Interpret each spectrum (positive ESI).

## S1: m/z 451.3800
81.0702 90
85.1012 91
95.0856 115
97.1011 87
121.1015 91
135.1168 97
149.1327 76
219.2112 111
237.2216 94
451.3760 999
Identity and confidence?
By mass alone: 149.1327 C11H17+, 97.1011 C7H13+, 95.0856 C7H11+, 85.1012 C6H13+, 81.0702 C6H9+. Formula: undetermined. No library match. RT = 8.5 min

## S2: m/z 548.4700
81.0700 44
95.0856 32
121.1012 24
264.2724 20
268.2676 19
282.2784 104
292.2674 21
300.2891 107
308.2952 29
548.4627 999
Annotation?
By mass alone: 95.0856 C7H11+, 81.0700 C6H9+. Formula: undetermined. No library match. RT = 8.5 min

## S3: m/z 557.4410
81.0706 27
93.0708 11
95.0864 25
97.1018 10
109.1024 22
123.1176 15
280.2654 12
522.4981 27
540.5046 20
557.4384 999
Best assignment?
Ion formula probably C30H62NaO7+. Another ion of the same compound would help confirm this. RT = 8.6 min

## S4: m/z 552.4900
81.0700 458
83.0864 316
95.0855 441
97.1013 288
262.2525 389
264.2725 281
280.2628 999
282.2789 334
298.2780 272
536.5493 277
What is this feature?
By mass alone: 97.1013 C7H13+, 95.0855 C7H11+, 83.0864 C6H11+, 81.0700 C6H9+. Formula: undetermined. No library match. RT = 8.7 min

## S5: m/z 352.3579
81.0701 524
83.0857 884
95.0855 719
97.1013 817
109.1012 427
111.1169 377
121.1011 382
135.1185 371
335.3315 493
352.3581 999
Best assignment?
Tentatively the lipid FA 23:1 amide (C23H45NO, [M+H]+). RT = 8.7 min.
Annotated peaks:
- 352.3581: C23H46NO+ precursor
- 335.3315: C23H43O+
- 111.1169: C8H15+
- 109.1012: C8H13+
- 97.1013: C7H13+
- 95.0855: C7H11+
- 83.0857: C6H11+
- 81.0701: C6H9+

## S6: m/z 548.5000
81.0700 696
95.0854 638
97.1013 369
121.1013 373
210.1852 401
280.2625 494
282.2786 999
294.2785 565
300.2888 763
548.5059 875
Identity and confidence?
By mass alone: 97.1013 C7H13+, 95.0854 C7H11+, 81.0700 C6H9+. Formula: undetermined. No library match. RT = 8.8 min

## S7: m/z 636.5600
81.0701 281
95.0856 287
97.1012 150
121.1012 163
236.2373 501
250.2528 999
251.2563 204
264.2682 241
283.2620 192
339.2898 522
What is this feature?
Ion formula probably C39H74NO5+. This scan alone may not settle the call. RT = 8.8 min.
Annotated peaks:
- 339.2898: C21H39O3+
- 283.2620: C18H35O2+
- 264.2682: C18H34N+
- 250.2528: C17H32N+
- 236.2373: C16H30N+
- 97.1012: C7H13+
- 95.0856: C7H11+
- 81.0701: C6H9+

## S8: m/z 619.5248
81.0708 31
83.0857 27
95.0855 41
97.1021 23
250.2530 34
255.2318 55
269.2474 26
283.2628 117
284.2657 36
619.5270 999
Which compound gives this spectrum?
Ion formula probably C37H72NaO5+. RT = 8.9 min.
Annotated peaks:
- 619.5270: C37H72NaO5+ precursor
- 283.2628: C18H35O2+
- 269.2474: C17H33O2+
- 255.2318: C16H31O2+
- 97.1021: C7H13+
- 95.0855: C7H11+
- 83.0857: C6H11+
- 81.0708: C6H9+

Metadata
Organisms in the study include: Homo sapiens, Propionibacterium acnes
MS platform: Q Exactive
Study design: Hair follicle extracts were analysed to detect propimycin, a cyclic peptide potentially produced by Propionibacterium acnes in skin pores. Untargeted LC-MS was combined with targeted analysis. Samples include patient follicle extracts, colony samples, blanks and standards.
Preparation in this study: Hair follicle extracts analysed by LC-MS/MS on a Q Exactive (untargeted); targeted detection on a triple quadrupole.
Sample: material: hair follicle extract
Project: hair follicles propimycin detection
Tags: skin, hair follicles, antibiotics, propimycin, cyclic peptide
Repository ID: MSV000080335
